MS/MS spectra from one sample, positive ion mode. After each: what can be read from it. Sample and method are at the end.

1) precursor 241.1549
> 58.0658 2.2 C3H8N+
> 70.0657 0.7 C4H8N+
> 74.0244 0.6 C2H4NO2+
> 84.0447 3.4 C4H6NO+
> 84.0811 2.3 C5H10N+
> 86.0966 0.6
> 96.0687 2.0
> 97.0286 1.3 C5H5O2+
> 109.0763 15.3 C6H9N2+
> 110.0713 0.7
> 120.0117 0.8
> 122.0275 0.8
> 124.0871 1.3
> 126.0661 3.6
> 126.1030 5.5
> 128.1071 0.8
> 129.1030 0.6
> 130.0500 0.8 C5H8NO3+
> 150.1030 1.1
> 151.9840 2.3
> 153.0664 2.9 C7H9N2O2+
> 168.1139 2.9
> 170.0926 8.9
> 172.9527 0.7
> 180.1139 1.7
> 187.9176 0.7
> 196.0976 2.3 C10H14NO3+
> 197.1405 1.2
> 212.1043 0.8
> 224.1039 3.3
> 241.1555 100.0 C12H21N2O3+ precursor
Result: The ion is C12H21N2O3+. Likely class: Carboxylic acids and derivatives. A better scan would help confirm this. Confidence 0.93. Elutes at 0.3 min.
Chance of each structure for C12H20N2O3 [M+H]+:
- 6-amino-2-(hex-5-ynoylamino)hexanoic acid, C#CCCCC(=O)NC(CCCCN)C(=O)O: 10%
- O=C(NC1(C(=O)O)CCCC1)C1CCCCN1: 5%
- not listed: 85%

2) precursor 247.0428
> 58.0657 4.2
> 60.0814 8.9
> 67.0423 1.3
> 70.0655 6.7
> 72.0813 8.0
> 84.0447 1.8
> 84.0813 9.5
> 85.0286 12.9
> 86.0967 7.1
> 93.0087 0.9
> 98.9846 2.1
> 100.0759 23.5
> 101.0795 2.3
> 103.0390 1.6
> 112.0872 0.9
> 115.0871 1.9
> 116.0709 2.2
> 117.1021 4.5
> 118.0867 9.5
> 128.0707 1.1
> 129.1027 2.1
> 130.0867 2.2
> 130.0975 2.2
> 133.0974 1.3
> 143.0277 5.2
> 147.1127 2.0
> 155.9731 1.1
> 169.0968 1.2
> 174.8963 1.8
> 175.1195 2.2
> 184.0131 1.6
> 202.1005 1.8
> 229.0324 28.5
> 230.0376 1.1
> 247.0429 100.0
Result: Mass differences fit H2O to 229.0324. By mass alone: 103.0390 C4H7O3+, 85.0286 C4H5O2+, 84.0447 C4H6NO+. Commonly read as 85.0286 (the acylcarnitine marker), though other structures fit. Candidate ion formulas, none certain: C5H15N2O5S2+ (score 0.22, explains 79%). Elutes at 0.3 min.

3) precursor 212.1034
> 70.0654 3.1
> 84.0810 5.6 C5H10N+
> 95.0601 2.0
> 96.0683 13.2
> 109.0763 94.5 C6H9N2+
> 110.0719 6.4 C5H8N3+ histidine immonium
> 110.0791 1.3
> 124.0871 3.9 C6H10N3+
> 126.1029 13.1 C6H12N3+
> 150.1030 2.0
> 153.0662 19.1 C7H9N2O2+
> 156.0780 1.1
> 166.0983 6.7 C8H12N3O+
> 167.1189 4.3
> 168.1138 16.9 C8H14N3O+
> 169.9854 0.9
> 170.0927 21.3 C7H12N3O2+
> 172.9526 1.4
> 194.0927 10.9 C9H12N3O2+
> 196.0478 1.1
> 212.1035 100.0 C9H14N3O3+ precursor
Result: [M+H]+ of C9H13N3O3, probably N-Acetyl-3-methylhistidine, CC(=O)NC(Cc1cncn1C)C(=O)O. Likely class: Carboxylic acids and derivatives. Confidence 0.71. Elutes at 0.2 min.
Chance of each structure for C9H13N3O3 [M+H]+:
- N-Acetyl-3-methylhistidine, CC(=O)NC(Cc1cncn1C)C(=O)O: 71%
- N-Acetyl-1-methyl-histidine, CC(=O)NC(Cc1cn(C)cn1)C(=O)O: 7%
- not listed: 22%

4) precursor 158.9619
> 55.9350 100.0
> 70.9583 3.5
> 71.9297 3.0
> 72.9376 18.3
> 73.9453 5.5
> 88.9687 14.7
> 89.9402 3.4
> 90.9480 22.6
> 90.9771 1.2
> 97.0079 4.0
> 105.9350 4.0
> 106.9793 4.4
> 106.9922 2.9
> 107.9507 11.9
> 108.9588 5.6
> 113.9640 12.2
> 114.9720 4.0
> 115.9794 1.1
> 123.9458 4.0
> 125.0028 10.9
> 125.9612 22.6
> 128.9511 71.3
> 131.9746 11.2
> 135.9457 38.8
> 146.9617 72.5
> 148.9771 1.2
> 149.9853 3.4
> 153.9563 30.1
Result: Likely inorganic or metal-containing ion. Confidence 0.80. Elutes at 0.0 min.

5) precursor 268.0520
> 84.0446 1.0
> 91.9287 1.2
> 110.0717 5.0 C5H8N3+ histidine immonium
> 134.0221 1.1
> 134.0327 6.1
> 135.0364 1.5
> 136.0621 50.7
> 137.0461 5.5
> 164.9888 100.0 C5H6KN2S+
> 165.9911 1.8
> 176.9928 1.3
> 180.9837 75.0 C5H6KN2OS+
> 181.9801 4.8
> 194.0154 21.1 C6H9KN3S+
> 196.8785 4.8
> 199.9901 8.6 C4H7KN3O2S+
> 201.0011 1.8
> 208.0310 16.8 C7H11KN3S+
> 208.9788 9.2 C6H6KN2O2S+
> 209.0390 8.3
> 222.0016 4.4
> 224.0622 11.3 C8H15KN3S+
> 239.0021 1.2
> 268.0521 77.7 C9H15KN3O2S+ precursor
Result: [M+K]+ of C9H15N3O2S, probably Ergothioneine, C[N+](C)(C)C(Cc1cnc([S-])[nH]1)C(=O)O. Likely class: Carboxylic acids and derivatives. This ion alone may not settle the call. Confidence 0.72. Elutes at 0.3 min.

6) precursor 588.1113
> 97.0287 12.0 C5H5O2+
> 136.0622 100.0 C5H6N5+
> 144.1835 1.1
> 148.0276 1.1
> 188.0549 1.2
> 205.0966 1.2
> 224.9685 1.3
> 232.0838 2.3
> 348.0716 6.0
> 387.0356 1.1
> 428.0381 10.2
Result: [M+H]+ of C17H27N5O14P2; probably CCOC1OC(COP(=O)(O)OP(=O)(O)OCC2OC(n3cnc4c(N)ncnc43)C(O)C2O)C(O)C1O or a near isomer. Likely class: Purine nucleotides. Confidence 0.70. Elutes at 0.4 min.
Chance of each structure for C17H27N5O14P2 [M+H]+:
- CCOC1OC(COP(=O)(O)OP(=O)(O)OCC2OC(n3cnc4c(N)ncnc43)C(O)C2O)C(O)C1O: 70%
- not listed: 30%

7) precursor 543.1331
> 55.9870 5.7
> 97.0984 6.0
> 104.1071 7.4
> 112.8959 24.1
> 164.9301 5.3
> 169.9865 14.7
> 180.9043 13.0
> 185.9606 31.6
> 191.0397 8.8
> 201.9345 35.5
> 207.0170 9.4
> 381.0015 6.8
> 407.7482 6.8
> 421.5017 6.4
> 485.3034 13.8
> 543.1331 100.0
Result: The ion is C21H28NaO15+. A better scan would help confirm this. Much of the strong signal is not assigned to this ion. Elutes at 0.3 min.

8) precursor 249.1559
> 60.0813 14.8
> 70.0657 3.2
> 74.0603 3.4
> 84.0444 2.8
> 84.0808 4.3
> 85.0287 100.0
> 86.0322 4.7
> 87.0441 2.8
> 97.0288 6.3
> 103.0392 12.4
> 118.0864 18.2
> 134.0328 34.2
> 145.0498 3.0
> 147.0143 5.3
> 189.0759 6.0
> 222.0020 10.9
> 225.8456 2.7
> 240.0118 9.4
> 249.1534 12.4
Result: By mass alone: 118.0864 C5H12NO2+, 97.0288 C5H5O2+, 85.0287 C4H5O2+, 60.0813 C3H10N+. Commonly read as 85.0287 (the acylcarnitine marker), though other structures fit. Elutes at 0.3 min.

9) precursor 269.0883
> 60.0450 1.1
> 84.0446 2.9
> 110.0716 22.4 C5H8N3+
> 136.0622 51.8
> 137.0462 100.0 C5H5N4O+
> 152.0570 9.5
> 156.0771 2.6
> 172.9524 1.0
> 223.1557 2.8
> 251.1492 1.9
Result: [M+H]+ of C10H12N4O5, probably Inosine, O=c1nc[nH]c2c1ncn2C1OC(CO)C(O)C1O. Likely class: Purine nucleosides. Confidence 0.88. Elutes at 0.4 min.
Chance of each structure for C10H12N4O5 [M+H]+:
- Inosine, O=c1nc[nH]c2c1ncn2C1OC(CO)C(O)C1O: 88%
- not listed: 12%

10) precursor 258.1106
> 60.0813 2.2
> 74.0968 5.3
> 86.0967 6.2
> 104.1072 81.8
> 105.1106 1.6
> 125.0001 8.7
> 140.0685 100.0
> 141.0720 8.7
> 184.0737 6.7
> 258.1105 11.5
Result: The ion is C8H21NO6P+. Much of the strong signal is not assigned to this ion. Elutes at 0.2 min.

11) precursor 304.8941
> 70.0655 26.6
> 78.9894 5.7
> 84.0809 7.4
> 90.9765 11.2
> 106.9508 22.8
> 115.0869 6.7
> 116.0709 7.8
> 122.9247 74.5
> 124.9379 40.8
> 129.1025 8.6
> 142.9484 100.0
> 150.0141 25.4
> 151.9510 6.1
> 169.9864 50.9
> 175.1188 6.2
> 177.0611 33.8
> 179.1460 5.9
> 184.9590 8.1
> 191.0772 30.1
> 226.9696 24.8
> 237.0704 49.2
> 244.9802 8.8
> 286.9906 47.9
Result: Likely inorganic or metal-containing ion. Confidence 0.80. Elutes at 0.2 min.

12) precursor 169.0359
> 55.0297 0.7
> 56.9654 3.8
> 70.0404 2.7
> 70.0656 3.0
> 96.0686 0.6
> 98.0351 3.1 C3H4N3O+
> 98.0603 0.5
> 99.0192 0.9
> 109.0762 1.9
> 113.9637 0.8
> 116.9662 1.8
> 126.0302 12.1 C4H4N3O2+
> 126.0549 0.6
> 130.9822 4.0
> 136.0625 1.2
> 138.0554 1.0
> 140.0022 2.3
> 140.0571 0.5
> 141.0410 32.6 C4H5N4O2+
> 144.0407 0.5
> 144.9592 0.5
> 144.9977 5.8
> 145.9988 0.9
> 146.9946 1.7
> 151.0870 0.7
> 152.0096 8.8
> 158.0127 4.8
> 169.0361 100.0 C5H5N4O3+ precursor
Result: [M+H]+ of C5H4N4O3; best candidate, uncertain: Uric acid, O=c1[nH]c(=O)c2[nH]c(O)nc2[nH]1. Likely class: Imidazopyrimidines. Confidence 0.61. Elutes at 0.4 min.
Chance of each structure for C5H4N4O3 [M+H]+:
- Uric acid, O=c1[nH]c(=O)c2[nH]c(O)nc2[nH]1: 61%
- 2,4-dihydro-1H-pyrazolo[4,3-d]pyrimidine-3,5,7-trione, O=c1[nH]c(=O)c2[nH][nH]c(=O)c2[nH]1: 13%
- not listed: 26%

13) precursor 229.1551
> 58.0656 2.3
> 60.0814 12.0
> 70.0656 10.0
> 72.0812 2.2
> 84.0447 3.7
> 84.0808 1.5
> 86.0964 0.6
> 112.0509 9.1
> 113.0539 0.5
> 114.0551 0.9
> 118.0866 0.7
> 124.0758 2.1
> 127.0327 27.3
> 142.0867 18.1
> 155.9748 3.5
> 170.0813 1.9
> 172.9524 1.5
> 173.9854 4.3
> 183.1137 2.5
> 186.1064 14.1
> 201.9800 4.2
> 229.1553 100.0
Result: The ion is C11H21N2O3+. A better scan would help confirm this. Elutes at 0.4 min.

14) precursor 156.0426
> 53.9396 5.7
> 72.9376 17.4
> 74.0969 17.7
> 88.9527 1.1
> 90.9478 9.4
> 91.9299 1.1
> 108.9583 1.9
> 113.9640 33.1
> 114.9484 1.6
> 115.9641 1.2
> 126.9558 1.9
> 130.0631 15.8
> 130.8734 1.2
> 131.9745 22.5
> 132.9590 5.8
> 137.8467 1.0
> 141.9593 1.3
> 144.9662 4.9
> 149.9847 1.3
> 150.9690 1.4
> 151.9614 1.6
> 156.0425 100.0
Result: Likely inorganic or metal-containing ion. A better scan would help confirm this. Confidence 0.78. Elutes at 0.0 min.

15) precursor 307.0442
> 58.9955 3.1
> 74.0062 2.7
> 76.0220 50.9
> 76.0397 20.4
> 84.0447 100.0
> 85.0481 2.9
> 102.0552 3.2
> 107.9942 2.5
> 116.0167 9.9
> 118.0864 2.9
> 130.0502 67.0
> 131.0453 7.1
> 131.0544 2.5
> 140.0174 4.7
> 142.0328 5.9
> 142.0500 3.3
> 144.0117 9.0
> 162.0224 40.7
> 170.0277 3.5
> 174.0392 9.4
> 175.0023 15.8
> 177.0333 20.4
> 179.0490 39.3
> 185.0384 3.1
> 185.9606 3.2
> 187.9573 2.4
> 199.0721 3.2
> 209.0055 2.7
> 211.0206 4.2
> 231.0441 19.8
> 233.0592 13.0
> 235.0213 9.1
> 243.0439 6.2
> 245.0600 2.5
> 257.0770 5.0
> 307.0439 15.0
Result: Mass differences fit C5H8O4 to 175.0023. By mass alone: 130.0502 C5H8NO3+, 84.0447 C4H6NO+, 76.0397 C2H6NO2+. Commonly read as 84.0447 (glutamate or glutamine fragment), though other structures fit. Elutes at 0.3 min.

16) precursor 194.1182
> 58.0657 21.6 C3H8N+
> 105.0138 0.8
> 107.0493 2.1
> 135.0444 69.7 C8H7O2+
> 136.0479 1.2
> 170.9146 4.7
> 188.9249 15.9
> 194.1181 100.0 C11H16NO2+ precursor
Result: Tentatively (4-carboxyphenyl)methyl-trimethylazanium, C[N+](C)(C)Cc1ccc(C(=O)O)cc1 or a related isomer (C11H16NO2, [M]+). Likely class: Benzene and substituted derivatives. Confidence 0.52. Elutes at 0.0 min.
Chance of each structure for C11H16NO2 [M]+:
- (4-carboxyphenyl)methyl-trimethylazanium, C[N+](C)(C)Cc1ccc(C(=O)O)cc1: 39%
- (3-carboxyphenyl)methyl-trimethylazanium, C[N+](C)(C)Cc1cccc(C(=O)O)c1: 3%
- not listed: 58%

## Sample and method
Organism: Mus musculus
Instrument: Q Exactive
Method: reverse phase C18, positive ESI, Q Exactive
Extract: methanol-water (1:1)
Dataset: ABX 3D Mouse Plates 1-16
